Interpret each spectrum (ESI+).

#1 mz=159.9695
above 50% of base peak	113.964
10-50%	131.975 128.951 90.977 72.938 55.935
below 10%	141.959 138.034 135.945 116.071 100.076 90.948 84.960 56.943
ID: Likely inorganic or metal-containing ion. Confidence 0.80. Eluted at 182 s.

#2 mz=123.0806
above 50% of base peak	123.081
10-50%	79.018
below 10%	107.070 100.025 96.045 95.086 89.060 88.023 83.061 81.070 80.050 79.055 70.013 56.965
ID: C8H11O+; most likely C8H10O as [M+H]+. No structure assigned. Eluted at 192 s.

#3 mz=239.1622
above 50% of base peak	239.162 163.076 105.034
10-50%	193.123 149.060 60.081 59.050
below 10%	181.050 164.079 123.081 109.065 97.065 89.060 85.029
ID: Tentative composition C12H24NaO3+. The call may need more than this one scan. Eluted at 183 s.

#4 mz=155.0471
above 50% of base peak	98.984 [H4O4P+]
10-50%	113.964 109.101 95.086 85.029
below 10%	149.962 137.096 127.016 [C2H8O4P+] 126.972 85.946 81.070 72.938 67.055 58.066
ID: C4H12O4P+; most likely C4H11O4P as [M+H]+. No structure assigned. Confidence 0.72. Eluted at 176 s.
Structure candidates for C4H11O4P [M+H]+, most likely first: 0.44 Diethyl hydrogen phosphate, CCOP(=O)(O)OCC | 0.56 not listed

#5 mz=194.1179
above 50% of base peak	194.118 [precursor] 135.044 [C8H7O2+]
10-50%	135.117 [C10H15+] 58.066 [C3H8N+]
below 10%	172.978 149.962 137.096 [C9H13O+] 136.048 130.017 125.965 93.070 [C7H9+] 89.060 73.029 [C3H5O2+] 59.050 [C3H7O+]
ID: Tentative composition C11H16NO2+. Confidence 0.66. Eluted at 188 s.
Structure candidates for C11H16NO2 [M]+, most likely first: 0.36 (3-carboxyphenyl)methyl-trimethylazanium, C[N+](C)(C)Cc1cccc(C(=O)O)c1 | 0.05 (4-carboxyphenyl)methyl-trimethylazanium, C[N+](C)(C)Cc1ccc(C(=O)O)cc1 | 0.59 not listed

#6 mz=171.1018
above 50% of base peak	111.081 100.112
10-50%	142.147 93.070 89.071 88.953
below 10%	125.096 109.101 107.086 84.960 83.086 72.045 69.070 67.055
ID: C9H15O3+; most likely C9H14O3 as [M+H]+. No structure assigned. Some main peaks are unassigned, so the spectrum may be mixed. Eluted at 180 s.

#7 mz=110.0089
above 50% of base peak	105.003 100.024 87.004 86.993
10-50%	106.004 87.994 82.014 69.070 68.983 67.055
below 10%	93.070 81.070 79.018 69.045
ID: Likely magnesium adduct ion: MgC3H4NO2+. Confidence 0.96. Eluted at 190 s.

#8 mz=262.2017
above 50% of base peak	99.081 [C6H11O+] 58.066 [C3H8N+]
10-50%	245.140 169.086 130.091 127.111 [C8H15O+] 127.076 [C7H11O2+] 109.101 [C8H13+] 101.060 [C5H9O2+] 90.977 80.948 57.070 [C4H9+] 57.034 [C3H5O+]
ID: C13H28NO4+; most likely C13H27NO4 as [M+H]+. No structure assigned. This scan alone may not settle the call. Confidence 0.75. Eluted at 178 s.

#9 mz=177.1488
above 50% of base peak	59.050 [C3H7O+]
10-50%	119.049
below 10%	149.024 137.096 128.951 118.086 117.070 101.096 99.943 91.054 88.022 73.029 60.053 58.066
ID: C9H21O3+; most likely C9H20O3 as [M+H]+. No structure assigned. Class: Organooxygen compounds. Confidence 0.81. Eluted at 180 s.
Structure candidates for C9H20O3 [M+H]+, most likely first: 0.21 1-(1-propoxypropan-2-yloxy)propan-2-ol, CCCOCC(C)OCC(C)O | 0.79 not listed

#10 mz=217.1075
above 50% of base peak	173.081 [C8H13O4+] 155.070 [C8H11O3+] 121.101 [C9H13+] 111.044 [C6H7O2+] 80.948
10-50%	217.107 [precursor] 181.122 169.035 123.081 [C8H11O+] 95.086 [C7H11+] 88.076 85.065 [C5H9O+] 81.070 [C6H9+] 71.050 [C4H7O+]
ID: Tentative composition C10H17O5+. This scan alone may not settle the call. Confidence 0.81. Eluted at 179 s.
Structure candidates for C10H16O5 [M+H]+, most likely first: 0.10 Lactone G (AA-DEG), O=C1CCCCC(=O)OCCOCCO1 | 0.90 not listed

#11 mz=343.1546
above 50% of base peak	163.076 [C10H11O2+] 105.034 [C7H5O+]
10-50%	164.079
below 10%	338.955 270.042 243.944 214.112 163.123 144.974 106.037 89.060 76.954 74.097 59.085
ID: [M+H]+ of C20H22O5; best candidate, uncertain: Di(propylene glycol) dibenzoate, CC(COCC(C)OC(=O)c1ccccc1)OC(=O)c1ccccc1. Class: Benzene and substituted derivatives. Confidence 0.61. Eluted at 187 s.
Structure candidates for C20H22O5 [M+H]+, most likely first: 0.61 Di(propylene glycol) dibenzoate, CC(COCC(C)OC(=O)c1ccccc1)OC(=O)c1ccccc1 | 0.11 2-(2-benzoyloxypropoxy)propyl benzoate, CC(COC(=O)c1ccccc1)OCC(C)OC(=O)c1ccccc1 | 0.10 3-(3-benzoyloxypropoxy)propyl benzoate, O=C(OCCCOCCCOC(=O)c1ccccc1)c1ccccc1 | 0.09 2-(1-benzoyloxypropan-2-yloxy)propyl benzoate, CC(COC(=O)c1ccccc1)OC(C)COC(=O)c1ccccc1 | 0.09 not listed

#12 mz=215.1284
above 50% of base peak	97.065 [C6H9O+]
10-50%	181.122 173.081 [C8H13O4+] 155.071 [C8H11O3+] 135.117 [C10H15+] 123.081 [C8H11O+] 111.044 [C6H7O2+] 101.060 [C5H9O2+] 99.044 [C5H7O2+] 95.086 [C7H11+] 80.948 79.054 [C6H7+] 69.070 [C5H9+] 67.055 [C5H7+]
ID: C11H19O4+; most likely C11H18O4 as [M+H]+. No structure assigned. Confidence 0.77. Eluted at 182 s.

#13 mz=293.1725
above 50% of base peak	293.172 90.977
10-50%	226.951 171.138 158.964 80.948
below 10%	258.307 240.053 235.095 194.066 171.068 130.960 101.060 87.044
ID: Likely inorganic or metal-containing ion. Confidence 0.80. Eluted at 189 s.

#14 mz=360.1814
above 50% of base peak	163.076 [C10H11O2+]
10-50%	164.079 105.034 [C7H5O+]
below 10%	297.847 181.847 149.060 148.917 106.037 88.066 84.100 84.053
ID: [M+NH4]+ of C20H22O5; best candidate, uncertain: Di(propylene glycol) dibenzoate, CC(COCC(C)OC(=O)c1ccccc1)OC(=O)c1ccccc1. Confidence 0.63. Eluted at 183 s.
Structure candidates for C20H22O5 [M+NH4]+, most likely first: 0.63 Di(propylene glycol) dibenzoate, CC(COCC(C)OC(=O)c1ccccc1)OC(=O)c1ccccc1 | 0.14 2-(2-benzoyloxypropoxy)propyl benzoate, CC(COC(=O)c1ccccc1)OCC(C)OC(=O)c1ccccc1 | 0.06 2-(1-benzoyloxypropan-2-yloxy)propyl benzoate, CC(COC(=O)c1ccccc1)OC(C)COC(=O)c1ccccc1 | 0.04 3-(3-benzoyloxypropoxy)propyl benzoate, O=C(OCCCOCCCOC(=O)c1ccccc1)c1ccccc1 | 0.13 not listed

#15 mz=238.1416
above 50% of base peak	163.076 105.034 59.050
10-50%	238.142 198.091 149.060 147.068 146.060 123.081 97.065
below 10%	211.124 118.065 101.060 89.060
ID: Ion formula C11H21NNaO3+; adduct and structure open. This ion alone may not settle the call. Eluted at 186 s.

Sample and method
Acquired on: Q Exactive
This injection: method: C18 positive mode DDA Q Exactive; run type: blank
Data set: Maternal Infant Mouse Antibiotics
Keywords: antibiotics, milk
